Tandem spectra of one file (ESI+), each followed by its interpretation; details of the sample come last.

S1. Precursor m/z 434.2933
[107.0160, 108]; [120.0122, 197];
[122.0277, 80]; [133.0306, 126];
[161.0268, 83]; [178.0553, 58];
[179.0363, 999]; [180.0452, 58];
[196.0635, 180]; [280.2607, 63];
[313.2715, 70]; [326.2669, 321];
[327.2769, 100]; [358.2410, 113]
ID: [M+H]+ of C22H43NO5S; a weak lead is CCCCCCCCCCCCCCCC(=O)NC(CSCC(O)CO)C(=O)O or something close to it. (p = 0.59). It comes off at 6.9 min.
Peaks: 107.0160 C3H7O2S+ | 122.0277 C3H8NO2S+ | 133.0306 C5H9O2S+ | 161.0268 C6H9O3S+ | 179.0363 C6H11O4S+ | 196.0635 C6H14NO4S+ | 313.2715 C19H37O3+ | 326.2669 C19H36NO3+ | 358.2410 C19H36NO3S+ (loss of C3H8O2)
Candidates for C22H43NO5S [M+H]+, with the chance of each: CCCCCCCCCCCCCCCC(=O)NC(CSCC(O)CO)C(=O)O: 59% | CCCCCCCCCCCCCCCC(=O)NC(CSC(CO)CO)C(=O)O: 4% | something else: 37%

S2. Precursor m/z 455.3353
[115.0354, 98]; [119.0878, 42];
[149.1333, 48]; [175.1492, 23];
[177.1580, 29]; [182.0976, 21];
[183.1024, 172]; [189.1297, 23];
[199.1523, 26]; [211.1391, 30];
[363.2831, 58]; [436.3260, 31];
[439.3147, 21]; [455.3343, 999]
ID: Best ion formula, uncertain: C24H48NaO6+. A better scan would help confirm this. It comes off at 7.2 min.

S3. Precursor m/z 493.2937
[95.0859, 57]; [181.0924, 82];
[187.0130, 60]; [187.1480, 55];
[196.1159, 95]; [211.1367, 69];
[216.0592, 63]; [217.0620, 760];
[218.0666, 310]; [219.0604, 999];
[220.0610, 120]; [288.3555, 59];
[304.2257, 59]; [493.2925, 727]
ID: Best ion formula, uncertain: C29H42NaO5+. This ion alone may not settle the call. It comes off at 6.4 min.

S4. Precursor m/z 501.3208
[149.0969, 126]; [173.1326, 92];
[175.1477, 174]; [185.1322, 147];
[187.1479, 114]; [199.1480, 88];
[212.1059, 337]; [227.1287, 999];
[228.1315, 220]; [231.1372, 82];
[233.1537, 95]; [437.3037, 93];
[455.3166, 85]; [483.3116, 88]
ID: C30H45O6+; most likely C30H44O6 as [M+H]+. No structure assigned. (p = 0.77). It comes off at 5.7 min.
Peaks: 173.1326 C13H17+ | 175.1477 C13H19+ | 185.1322 C14H17+ | 187.1479 C14H19+ | 199.1480 C15H19+ | 227.1287 C12H19O4+ | 231.1372 C15H19O2+ | 233.1537 C15H21O2+ | 437.3037 C29H41O3+ (loss of CH2O2 + H2O) | 455.3166 C29H43O4+ (loss of CH2O2) | 483.3116 C30H43O5+ (loss of H2O)

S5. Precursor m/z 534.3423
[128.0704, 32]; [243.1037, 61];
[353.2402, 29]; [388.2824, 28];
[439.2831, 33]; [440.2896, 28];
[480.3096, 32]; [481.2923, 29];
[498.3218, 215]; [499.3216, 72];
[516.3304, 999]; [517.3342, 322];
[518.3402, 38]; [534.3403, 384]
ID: The ion is C30H48NO7+. A better scan would help confirm this. (p = 0.91). It comes off at 5.4 min.
Peaks: 498.3218 C30H44NO5+ (loss of 2 H2O) | 516.3304 C30H46NO6+ (loss of H2O) | 534.3403 precursor

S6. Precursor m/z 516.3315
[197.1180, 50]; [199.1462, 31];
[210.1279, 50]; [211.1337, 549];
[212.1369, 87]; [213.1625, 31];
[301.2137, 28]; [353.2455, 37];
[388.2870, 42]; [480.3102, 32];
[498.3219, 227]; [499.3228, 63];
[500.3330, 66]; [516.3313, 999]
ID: Best ion formula, uncertain: C30H46NO6+. (p = 0.58). It comes off at 5.6 min.
Peaks: 197.1180 C11H17O3+ | 210.1279 C15H16N+ | 211.1337 C12H19O3+ | 213.1625 C16H21+ | 301.2137 C20H29O2+ | 353.2455 C24H33O2+ | 480.3102 C30H42NO4+ (loss of 2 H2O) | 498.3219 C30H44NO5+ (loss of H2O) | 516.3313 precursor

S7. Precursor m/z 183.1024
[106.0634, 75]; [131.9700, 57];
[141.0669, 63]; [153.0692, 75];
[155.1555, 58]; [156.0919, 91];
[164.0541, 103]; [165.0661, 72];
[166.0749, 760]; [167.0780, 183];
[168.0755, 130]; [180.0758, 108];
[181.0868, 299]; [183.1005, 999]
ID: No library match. No formula scored well. Losses from the precursor: NH3 to 166.0749, HCN to 156.0919. It comes off at 5.3 min.

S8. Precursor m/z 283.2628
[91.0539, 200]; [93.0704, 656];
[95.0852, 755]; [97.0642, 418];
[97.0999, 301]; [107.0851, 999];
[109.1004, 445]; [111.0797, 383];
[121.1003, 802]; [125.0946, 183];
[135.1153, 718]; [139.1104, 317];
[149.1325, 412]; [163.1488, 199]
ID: C18H35O2+; most likely C18H34O2 as [M+H]+. No structure assigned. (p = 0.87). It comes off at 7.1 min.
Peaks: 91.0539 C7H7+ | 93.0704 C7H9+ | 95.0852 C7H11+ | 97.0642 C6H9O+ | 97.0999 C7H13+ | 107.0851 C8H11+ | 109.1004 C8H13+ | 111.0797 C7H11O+ | 121.1003 C9H13+ | 139.1104 C9H15O+ | 149.1325 C11H17+

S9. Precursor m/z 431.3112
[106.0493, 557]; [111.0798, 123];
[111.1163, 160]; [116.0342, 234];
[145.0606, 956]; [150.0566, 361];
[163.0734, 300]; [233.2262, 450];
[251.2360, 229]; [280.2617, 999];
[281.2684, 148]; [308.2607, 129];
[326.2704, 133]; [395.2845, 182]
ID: [M+H]+ of C22H42N2O6; a weak lead is N-3-hydroxy-13-methyl-hexadecanoyl glycyl-serine, CC(C)CCCCCCCCCCCC(O)CC(=O)NCC(=O)NC(CO)C(=O)O or something close to it. Class: Carboxylic acids and derivatives. (p = 0.61). It comes off at 6.5 min.
Peaks: 106.0493 C3H8NO3+ | 111.0798 C7H11O+ | 111.1163 C8H15+ | 116.0342 C4H6NO3+ | 145.0606 C5H9N2O3+ | 233.2262 C17H29+ | 251.2360 C17H31O+ | 280.2617 C18H34NO+ | 326.2704 C19H36NO3+
Candidates for C22H42N2O6 [M+H]+, with the chance of each: N-3-hydroxy-13-methyl-hexadecanoyl glycyl-serine, CC(C)CCCCCCCCCCCC(O)CC(=O)NCC(=O)NC(CO)C(=O)O: 61% | CCCCCCCCCCCCCCC(O)CC(=O)NCC(=O)NC(CO)C(=O)O (in silico): 4% | something else: 35%

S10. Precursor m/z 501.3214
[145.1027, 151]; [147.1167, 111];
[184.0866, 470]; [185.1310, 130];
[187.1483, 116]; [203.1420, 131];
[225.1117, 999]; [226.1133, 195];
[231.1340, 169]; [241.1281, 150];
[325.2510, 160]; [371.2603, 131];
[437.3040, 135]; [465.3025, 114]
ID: Best ion formula, uncertain: C30H45O6+. (p = 0.88). It comes off at 6.0 min.
Peaks: 147.1167 C11H15+ | 185.1310 C14H17+ | 187.1483 C14H19+ | 203.1420 C14H19O+ | 225.1117 C12H17O4+ | 325.2510 C23H33O+ | 437.3040 C29H41O3+ (loss of CH2O2 + H2O)

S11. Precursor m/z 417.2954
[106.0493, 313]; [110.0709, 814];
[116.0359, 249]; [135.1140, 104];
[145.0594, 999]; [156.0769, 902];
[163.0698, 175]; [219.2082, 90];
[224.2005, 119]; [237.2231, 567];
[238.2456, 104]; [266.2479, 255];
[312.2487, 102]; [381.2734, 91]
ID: The ion is C21H41N2O6+. A better scan would help confirm this. It comes off at 6.3 min.

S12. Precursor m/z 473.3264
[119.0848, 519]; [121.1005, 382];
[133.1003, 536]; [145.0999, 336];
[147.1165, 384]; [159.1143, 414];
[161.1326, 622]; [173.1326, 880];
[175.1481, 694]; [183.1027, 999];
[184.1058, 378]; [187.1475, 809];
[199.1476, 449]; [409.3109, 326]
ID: Best ion formula, uncertain: C29H45O5+. A better scan would help confirm this. (p = 0.89). It comes off at 5.3 min.
Peaks: 119.0848 C9H11+ | 121.1005 C9H13+ | 133.1003 C10H13+ | 145.0999 C11H13+ | 147.1165 C11H15+ | 161.1326 C12H17+ | 173.1326 C13H17+ | 175.1481 C13H19+ | 187.1475 C14H19+ | 199.1476 C15H19+ | 409.3109 C28H41O2+ (loss of CH2O2 + H2O)
Candidates for C29H44O5 [M+H]+, with the chance of each: Hecogenin acetate, CC(=O)OC1CCC2(C)C(CCC3C2CC(=O)C2(C)C3CC3OC4(CCC(C)CO4)C(C)C32)C1: 12% | C=C1C(O)C(O)CC2(C)C1CCC1(C)C2CC=C2C3C(C(=O)O)(CCC(C)C3(C)O)CCC21C: 3% | something else: 85%

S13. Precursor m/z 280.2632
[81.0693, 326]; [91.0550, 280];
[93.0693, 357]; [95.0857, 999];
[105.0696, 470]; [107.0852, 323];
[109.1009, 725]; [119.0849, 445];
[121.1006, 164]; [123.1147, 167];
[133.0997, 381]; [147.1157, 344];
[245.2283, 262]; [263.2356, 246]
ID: Probably FA 18:2 amide, C18H33NO, as [M+H]+. (p = 0.76). It comes off at 7.4 min.
Peaks: 81.0693 C6H9+ | 91.0550 C7H7+ | 93.0693 C7H9+ | 95.0857 C7H11+ | 105.0696 C8H9+ | 107.0852 C8H11+ | 109.1009 C8H13+ | 119.0849 C9H11+ | 121.1006 C9H13+ | 147.1157 C11H15+ | 263.2356 C18H31O+ (loss of NH3)

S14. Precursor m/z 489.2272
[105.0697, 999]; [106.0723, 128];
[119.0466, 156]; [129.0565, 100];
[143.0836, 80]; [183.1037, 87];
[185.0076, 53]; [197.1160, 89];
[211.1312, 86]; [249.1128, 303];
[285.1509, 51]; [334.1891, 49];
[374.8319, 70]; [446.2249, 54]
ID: Best ion formula, uncertain: C30H33O6+. This ion alone may not settle the call. (p = 0.82). It comes off at 7.5 min.
Peaks: 105.0697 C8H9+ | 185.0076 C7H5O6+ | 197.1160 C11H17O3+ | 211.1312 C12H19O3+ | 249.1128 C14H17O4+

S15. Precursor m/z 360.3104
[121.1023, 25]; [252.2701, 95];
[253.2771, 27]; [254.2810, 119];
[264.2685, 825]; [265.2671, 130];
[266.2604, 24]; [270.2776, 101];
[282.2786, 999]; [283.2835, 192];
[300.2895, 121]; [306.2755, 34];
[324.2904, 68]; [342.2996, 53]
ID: A weak lead: Cer 20:0;O3, C20H41NO4, [M+H]+. (p = 0.69). It comes off at 6.6 min.
Peaks: 264.2685 C18H34N+ (loss of C2H8O4) | 270.2776 C17H36NO+ (loss of C3H6O3) | 282.2786 C18H36NO+ (loss of C2H6O3) | 300.2895 C18H38NO2+ (loss of C2H4O2) | 324.2904 C20H38NO2+ (loss of 2 H2O) | 342.2996 C20H40NO3+ (loss of H2O)

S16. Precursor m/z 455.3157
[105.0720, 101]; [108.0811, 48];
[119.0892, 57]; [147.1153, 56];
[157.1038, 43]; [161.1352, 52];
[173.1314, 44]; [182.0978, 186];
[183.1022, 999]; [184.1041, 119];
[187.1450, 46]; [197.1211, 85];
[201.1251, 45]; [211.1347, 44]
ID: Best ion formula, uncertain: C29H43O4+. A better scan would help confirm this. (p = 0.77). It comes off at 5.5 min.
Peaks: 173.1314 C13H17+ | 183.1022 C10H15O3+

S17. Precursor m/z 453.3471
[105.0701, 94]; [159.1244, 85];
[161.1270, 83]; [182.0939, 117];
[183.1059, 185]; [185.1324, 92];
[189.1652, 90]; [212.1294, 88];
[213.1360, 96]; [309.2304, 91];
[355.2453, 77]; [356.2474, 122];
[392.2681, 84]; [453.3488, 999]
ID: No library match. No formula scored well. Low-mass fragments fit 105.0701 C8H9+. It comes off at 6.0 min.

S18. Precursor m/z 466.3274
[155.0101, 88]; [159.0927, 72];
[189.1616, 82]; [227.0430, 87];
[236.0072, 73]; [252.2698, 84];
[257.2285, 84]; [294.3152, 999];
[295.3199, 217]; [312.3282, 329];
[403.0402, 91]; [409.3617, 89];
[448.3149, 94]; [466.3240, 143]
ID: Probably LPE O-18:1, C23H48NO6P, as [M+H]+. A better scan would help confirm this. (p = 0.71). It comes off at 7.3 min.
Peaks: 155.0101 C3H8O5P+ | 294.3152 C20H40N+ | 448.3149 C23H47NO5P+ (loss of H2O) | 466.3240 precursor

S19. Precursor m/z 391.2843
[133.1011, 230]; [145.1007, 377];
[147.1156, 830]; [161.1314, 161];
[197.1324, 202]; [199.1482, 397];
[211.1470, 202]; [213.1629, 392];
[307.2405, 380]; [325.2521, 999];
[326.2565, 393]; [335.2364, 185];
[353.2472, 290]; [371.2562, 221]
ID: [M+H]+ of C24H38O4; best candidate, uncertain: 12-Ketolithocholic acid, CC(CCC(=O)O)C1CCC2C3CCC4CC(O)CCC4(C)C3CC(=O)C12C. Class: Steroids and steroid derivatives. (p = 0.50). It comes off at 5.7 min.
Peaks: 133.1011 C10H13+ | 145.1007 C11H13+ | 147.1156 C11H15+ | 161.1314 C12H17+ | 197.1324 C15H17+ | 199.1482 C15H19+ | 211.1470 C16H19+ | 213.1629 C16H21+ | 307.2405 C23H31+ (loss of CH8O4) | 325.2521 C23H33O+ (loss of CH6O3)
Candidates for C24H38O4 [M+H]+, with the chance of each: 12-Ketolithocholic acid, CC(CCC(=O)O)C1CCC2C3CCC4CC(O)CCC4(C)C3CC(=O)C12C: 50% | 7beta-Hydroxy-12-oxo-5beta-cholan-24-oic Acid, CC(CCC(=O)O)C1CCC2C3C(O)CC4CCCCC4(C)C3CC(=O)C12C: 4% | something else: 46%

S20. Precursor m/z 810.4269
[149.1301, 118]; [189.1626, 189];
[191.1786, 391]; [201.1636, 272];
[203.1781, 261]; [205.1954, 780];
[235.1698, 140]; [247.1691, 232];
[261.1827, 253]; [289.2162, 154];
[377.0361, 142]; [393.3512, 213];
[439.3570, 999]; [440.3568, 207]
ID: Best ion formula, uncertain: C41H64NO15+. (p = 0.62). It comes off at 6.1 min.
Peaks: 189.1626 C14H21+ | 191.1786 C14H23+ | 201.1636 C15H21+ | 203.1781 C15H23+ | 205.1954 C15H25+ | 235.1698 C15H23O2+ | 247.1691 C16H23O2+ | 261.1827 C17H25O2+ | 289.2162 C19H29O2+ | 393.3512 C29H45+ | 439.3570 C30H47O2+
Candidates for C41H60O15 [M+NH4]+, with the chance of each: Betavulgaroside II, CC1(C)CCC2(C(=O)O)CCC3(C)C(=CCC4C5(C)CCC(OC6OC(C(=O)O)C7OC(O)(C(=O)O)C(OCC(=O)O)OC7C6O)C(C)(C)C5CCC43C)C2C1: 19% | CC1(C)CCC2(C(=O)OC3OC(C(=O)O)C(O)C(O)C3O)CCC3(C)C(=CCC4C5(C)CCC(OC6OC(C(=O)O)C(=O)OC6O)C(C)(C)C5CCC43C)C2C1 (in silico): 3% | something else: 78%

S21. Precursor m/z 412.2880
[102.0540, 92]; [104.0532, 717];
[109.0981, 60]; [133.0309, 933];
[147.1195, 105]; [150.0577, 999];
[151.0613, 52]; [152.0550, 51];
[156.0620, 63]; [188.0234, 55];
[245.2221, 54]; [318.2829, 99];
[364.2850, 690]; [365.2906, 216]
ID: A weak lead: FA 18:2 amide of methionine, C23H41NO3S, [M+H]+. (p = 0.59). It comes off at 7.6 min.
Peaks: 102.0540 C4H8NO2+ | 104.0532 C4H10NS+ | 133.0309 C5H9O2S+ | 147.1195 C8H19S+ | 150.0577 C5H12NO2S+ | 364.2850 C22H38NO3+ (loss of CH4S)

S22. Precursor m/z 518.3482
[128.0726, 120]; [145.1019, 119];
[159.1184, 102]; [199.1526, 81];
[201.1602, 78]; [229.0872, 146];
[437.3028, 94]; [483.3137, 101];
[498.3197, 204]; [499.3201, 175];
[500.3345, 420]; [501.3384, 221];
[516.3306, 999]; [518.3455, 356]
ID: Best ion formula, uncertain: C30H48NO6+. It comes off at 5.5 min.

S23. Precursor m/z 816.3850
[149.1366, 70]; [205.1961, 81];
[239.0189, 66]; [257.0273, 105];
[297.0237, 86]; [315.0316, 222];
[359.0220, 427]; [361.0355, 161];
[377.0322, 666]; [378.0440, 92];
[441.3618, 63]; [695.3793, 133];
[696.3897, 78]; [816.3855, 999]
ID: Best ion formula, uncertain: C41H60NaO15+. The selected precursor is its M+1 isotope peak. (p = 0.62). It comes off at 6.1 min.

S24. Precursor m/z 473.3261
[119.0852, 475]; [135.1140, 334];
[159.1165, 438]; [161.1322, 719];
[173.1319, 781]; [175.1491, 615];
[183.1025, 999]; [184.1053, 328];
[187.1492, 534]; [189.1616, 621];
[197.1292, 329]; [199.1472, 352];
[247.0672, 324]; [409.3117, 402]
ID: The ion is C29H45O5+. A better scan would help confirm this. It comes off at 5.3 min.

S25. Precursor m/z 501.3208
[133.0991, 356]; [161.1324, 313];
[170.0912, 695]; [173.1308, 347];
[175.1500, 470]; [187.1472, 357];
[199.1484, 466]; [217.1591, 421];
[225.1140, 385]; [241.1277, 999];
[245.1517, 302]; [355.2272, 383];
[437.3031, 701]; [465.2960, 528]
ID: Best ion formula, uncertain: C30H45O6+. (p = 0.85). It comes off at 5.9 min.
Peaks: 161.1324 C12H17+ | 187.1472 C14H19+ | 199.1484 C15H19+ | 217.1591 C15H21O+ | 245.1517 C16H21O2+ | 355.2272 C23H31O3+ | 437.3031 C29H41O3+ (loss of CH2O2 + H2O) | 465.2960 C30H41O4+ (loss of 2 H2O)

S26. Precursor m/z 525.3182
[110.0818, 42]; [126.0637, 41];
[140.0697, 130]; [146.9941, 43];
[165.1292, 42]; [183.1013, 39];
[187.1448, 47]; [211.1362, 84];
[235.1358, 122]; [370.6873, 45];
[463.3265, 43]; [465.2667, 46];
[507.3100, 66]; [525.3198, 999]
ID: Best ion formula, uncertain: C30H46NaO6+. A better scan would help confirm this. It comes off at 5.5 min.

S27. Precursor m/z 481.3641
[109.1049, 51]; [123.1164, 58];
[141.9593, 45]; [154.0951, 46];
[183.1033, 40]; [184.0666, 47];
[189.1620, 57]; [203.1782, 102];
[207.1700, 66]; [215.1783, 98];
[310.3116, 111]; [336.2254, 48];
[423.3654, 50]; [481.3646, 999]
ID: The ion is C30H50NaO3+. A better scan would help confirm this. It comes off at 7.3 min.

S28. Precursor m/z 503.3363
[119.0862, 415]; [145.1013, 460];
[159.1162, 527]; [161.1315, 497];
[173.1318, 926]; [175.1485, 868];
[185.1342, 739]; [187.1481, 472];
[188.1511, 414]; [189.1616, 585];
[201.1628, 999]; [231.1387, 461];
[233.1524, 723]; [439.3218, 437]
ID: C30H47O6+; most likely C30H46O6 as [M+H]+. No structure assigned. (p = 0.89). It comes off at 5.6 min.
Peaks: 119.0862 C9H11+ | 145.1013 C11H13+ | 159.1162 C12H15+ | 161.1315 C12H17+ | 173.1318 C13H17+ | 175.1485 C13H19+ | 187.1481 C14H19+ | 201.1628 C15H21+ | 231.1387 C15H19O2+ | 233.1524 C15H21O2+ | 439.3218 C29H43O3+ (loss of CH2O2 + H2O)

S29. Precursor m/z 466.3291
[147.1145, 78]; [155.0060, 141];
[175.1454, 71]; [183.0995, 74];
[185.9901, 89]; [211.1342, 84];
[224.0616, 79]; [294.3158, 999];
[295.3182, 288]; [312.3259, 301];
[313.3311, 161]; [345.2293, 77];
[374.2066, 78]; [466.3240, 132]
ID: Probably LPE O-18:1, C23H48NO6P, as [M+H]+. (p = 0.76). It comes off at 7.3 min.
Peaks: 294.3158 C20H40N+ | 312.3259 C20H42NO+ | 466.3240 precursor

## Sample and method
Source: Mus musculus
Mass spectrometer: impact
Study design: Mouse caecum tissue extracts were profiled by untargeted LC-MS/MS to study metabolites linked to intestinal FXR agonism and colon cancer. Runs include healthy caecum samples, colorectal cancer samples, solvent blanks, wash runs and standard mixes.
Material: caecum tissue
Health: healthy
Extract: methanol-water (1:1)
Method: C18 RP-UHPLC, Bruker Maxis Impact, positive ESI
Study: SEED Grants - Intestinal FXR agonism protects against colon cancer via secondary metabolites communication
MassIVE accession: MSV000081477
